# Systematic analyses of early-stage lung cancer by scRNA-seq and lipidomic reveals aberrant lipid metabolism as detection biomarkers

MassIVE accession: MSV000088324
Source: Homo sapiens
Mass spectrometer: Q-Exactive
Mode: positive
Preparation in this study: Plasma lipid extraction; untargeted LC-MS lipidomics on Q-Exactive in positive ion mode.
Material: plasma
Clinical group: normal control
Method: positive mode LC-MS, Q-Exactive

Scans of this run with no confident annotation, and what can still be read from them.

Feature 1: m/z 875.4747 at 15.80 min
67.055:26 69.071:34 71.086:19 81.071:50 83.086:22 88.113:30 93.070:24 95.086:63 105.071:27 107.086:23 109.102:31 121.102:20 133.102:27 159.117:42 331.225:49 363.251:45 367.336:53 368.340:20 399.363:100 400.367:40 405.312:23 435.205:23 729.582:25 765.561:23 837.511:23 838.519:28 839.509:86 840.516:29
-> Small ions: 133.102 C10H13+, 109.102 C8H13+, 105.071 C8H9+, 95.086 C7H11+, 88.113 C5H14N+, 81.071 C6H9+, 69.071 C5H9+, 67.055 C5H7+.

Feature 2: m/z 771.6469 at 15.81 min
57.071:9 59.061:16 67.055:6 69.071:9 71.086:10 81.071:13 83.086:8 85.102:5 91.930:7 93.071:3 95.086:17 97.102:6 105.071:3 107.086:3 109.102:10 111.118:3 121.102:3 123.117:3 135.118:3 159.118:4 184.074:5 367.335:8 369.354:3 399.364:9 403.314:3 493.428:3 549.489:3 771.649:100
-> Tentative composition C47H88NaO6+.

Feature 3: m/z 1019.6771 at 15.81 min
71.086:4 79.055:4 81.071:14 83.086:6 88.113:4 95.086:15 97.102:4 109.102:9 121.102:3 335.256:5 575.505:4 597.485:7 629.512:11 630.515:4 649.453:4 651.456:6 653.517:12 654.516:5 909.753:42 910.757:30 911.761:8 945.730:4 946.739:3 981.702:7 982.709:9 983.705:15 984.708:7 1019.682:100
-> Precursor loses HCl to 983.705. Small ions: 109.102 C8H13+, 97.102 C7H13+, 95.086 C7H11+, 88.113 C5H14N+, 83.086 C6H11+, 81.071 C6H9+, 79.055 C6H7+, 71.086 C5H11+.

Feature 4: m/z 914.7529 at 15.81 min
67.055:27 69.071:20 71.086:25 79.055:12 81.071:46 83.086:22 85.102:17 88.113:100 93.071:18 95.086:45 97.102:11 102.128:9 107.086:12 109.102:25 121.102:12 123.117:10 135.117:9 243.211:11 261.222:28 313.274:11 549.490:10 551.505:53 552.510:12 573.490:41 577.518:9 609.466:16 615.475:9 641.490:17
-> Small ions: 109.102 C8H13+, 95.086 C7H11+, 88.113 C5H14N+, 83.086 C6H11+, 81.071 C6H9+, 71.086 C5H11+, 69.071 C5H9+, 67.055 C5H7+.

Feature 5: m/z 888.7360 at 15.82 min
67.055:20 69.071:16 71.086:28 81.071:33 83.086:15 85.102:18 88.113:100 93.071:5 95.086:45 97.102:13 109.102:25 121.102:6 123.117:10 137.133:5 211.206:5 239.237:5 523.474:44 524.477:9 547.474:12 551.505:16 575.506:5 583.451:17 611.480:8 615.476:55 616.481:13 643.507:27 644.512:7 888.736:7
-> Small ions: 109.102 C8H13+, 95.086 C7H11+, 88.113 C5H14N+, 85.102 C6H13+, 81.071 C6H9+, 71.086 C5H11+, 69.071 C5H9+, 67.055 C5H7+.

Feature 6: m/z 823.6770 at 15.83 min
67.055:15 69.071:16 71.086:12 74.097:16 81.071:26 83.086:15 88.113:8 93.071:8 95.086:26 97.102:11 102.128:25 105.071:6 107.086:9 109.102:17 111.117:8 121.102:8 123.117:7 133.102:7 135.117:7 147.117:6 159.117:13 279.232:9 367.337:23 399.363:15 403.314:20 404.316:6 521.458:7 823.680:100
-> Tentative composition C51H92NaO6+.

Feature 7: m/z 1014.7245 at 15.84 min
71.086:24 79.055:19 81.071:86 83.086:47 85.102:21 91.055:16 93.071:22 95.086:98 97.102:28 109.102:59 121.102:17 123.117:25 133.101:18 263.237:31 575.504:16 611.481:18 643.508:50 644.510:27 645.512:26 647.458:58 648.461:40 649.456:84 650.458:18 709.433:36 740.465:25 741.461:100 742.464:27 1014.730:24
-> Small ions: 123.117 C9H15+, 109.102 C8H13+, 97.102 C7H13+, 95.086 C7H11+, 93.071 C7H9+, 83.086 C6H11+, 81.071 C6H9+, 71.086 C5H11+.

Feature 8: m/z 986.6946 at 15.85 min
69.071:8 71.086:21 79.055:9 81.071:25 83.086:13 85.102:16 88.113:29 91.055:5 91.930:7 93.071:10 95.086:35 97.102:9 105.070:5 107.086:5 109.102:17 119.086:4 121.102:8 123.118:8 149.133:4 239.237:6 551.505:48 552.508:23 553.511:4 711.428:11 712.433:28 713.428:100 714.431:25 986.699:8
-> Small ions: 109.102 C8H13+, 95.086 C7H11+, 93.071 C7H9+, 88.113 C5H14N+, 85.102 C6H13+, 83.086 C6H11+, 81.071 C6H9+, 71.086 C5H11+.

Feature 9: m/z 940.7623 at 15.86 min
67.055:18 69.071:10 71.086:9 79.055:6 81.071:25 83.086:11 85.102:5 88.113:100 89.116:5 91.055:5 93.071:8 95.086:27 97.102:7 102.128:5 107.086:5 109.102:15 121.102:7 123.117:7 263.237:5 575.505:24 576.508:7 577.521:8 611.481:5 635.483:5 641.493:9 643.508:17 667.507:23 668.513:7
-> Small ions: 109.102 C8H13+, 95.086 C7H11+, 88.113 C5H14N+, 83.086 C6H11+, 81.071 C6H9+, 71.086 C5H11+, 69.071 C5H9+, 67.055 C5H7+.

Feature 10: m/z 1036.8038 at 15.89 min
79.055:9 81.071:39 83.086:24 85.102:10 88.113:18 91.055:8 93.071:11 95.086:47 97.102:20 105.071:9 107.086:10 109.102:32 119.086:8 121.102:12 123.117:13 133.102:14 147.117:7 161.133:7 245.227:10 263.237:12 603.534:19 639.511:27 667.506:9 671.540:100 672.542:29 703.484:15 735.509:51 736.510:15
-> Small ions: 133.102 C10H13+, 123.117 C9H15+, 109.102 C8H13+, 97.102 C7H13+, 95.086 C7H11+, 88.113 C5H14N+, 83.086 C6H11+, 81.071 C6H9+.

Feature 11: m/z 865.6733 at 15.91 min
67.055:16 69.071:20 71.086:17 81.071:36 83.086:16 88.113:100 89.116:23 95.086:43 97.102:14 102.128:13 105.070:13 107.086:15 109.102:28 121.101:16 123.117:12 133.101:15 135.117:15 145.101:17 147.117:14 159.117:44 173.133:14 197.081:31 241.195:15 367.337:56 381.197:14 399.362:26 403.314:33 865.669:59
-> Tentative composition C53H94KO6+. Another ion of the same compound would help confirm this. (p = 0.64)

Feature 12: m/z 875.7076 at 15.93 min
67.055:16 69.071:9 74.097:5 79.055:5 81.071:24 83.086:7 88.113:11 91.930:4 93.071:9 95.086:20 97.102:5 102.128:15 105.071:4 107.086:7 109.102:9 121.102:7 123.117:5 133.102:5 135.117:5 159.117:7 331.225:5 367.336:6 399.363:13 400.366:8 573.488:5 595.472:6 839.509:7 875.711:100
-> Tentative composition C55H96NaO6+.

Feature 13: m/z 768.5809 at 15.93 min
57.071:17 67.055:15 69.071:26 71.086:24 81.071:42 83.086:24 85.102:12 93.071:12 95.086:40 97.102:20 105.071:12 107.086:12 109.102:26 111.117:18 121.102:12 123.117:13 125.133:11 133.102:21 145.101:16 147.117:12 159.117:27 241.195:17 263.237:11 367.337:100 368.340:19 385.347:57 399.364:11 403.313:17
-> Tentative composition C40H82NO12+. This spectrum alone may not be enough to confirm it. (p = 0.53).
Ranked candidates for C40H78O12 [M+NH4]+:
- CCCCCCCCCCCC(=O)OCCOCCOCCOCCOCCOCCOCCOCCOCCOC(=O)CCCCCCCCC: 0.20
- not listed: 0.80

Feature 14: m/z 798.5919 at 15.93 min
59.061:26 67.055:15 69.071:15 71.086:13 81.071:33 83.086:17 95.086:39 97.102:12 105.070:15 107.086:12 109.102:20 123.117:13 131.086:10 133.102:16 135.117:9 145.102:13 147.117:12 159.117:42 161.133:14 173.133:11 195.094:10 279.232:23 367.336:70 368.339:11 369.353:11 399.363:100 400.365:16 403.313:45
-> Small ions: 133.102 C10H13+, 109.102 C8H13+, 95.086 C7H11+, 83.086 C6H11+, 81.071 C6H9+, 69.071 C5H9+, 67.055 C5H7+, 59.061 C2H7N2+.

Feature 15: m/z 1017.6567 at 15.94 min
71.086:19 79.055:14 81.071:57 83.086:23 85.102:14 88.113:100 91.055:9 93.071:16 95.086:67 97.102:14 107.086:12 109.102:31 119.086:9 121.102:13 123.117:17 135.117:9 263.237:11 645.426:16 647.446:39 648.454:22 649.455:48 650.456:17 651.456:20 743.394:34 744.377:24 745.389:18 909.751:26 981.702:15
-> Small ions: 123.117 C9H15+, 109.102 C8H13+, 95.086 C7H11+, 93.071 C7H9+, 88.113 C5H14N+, 83.086 C6H11+, 81.071 C6H9+, 71.086 C5H11+.
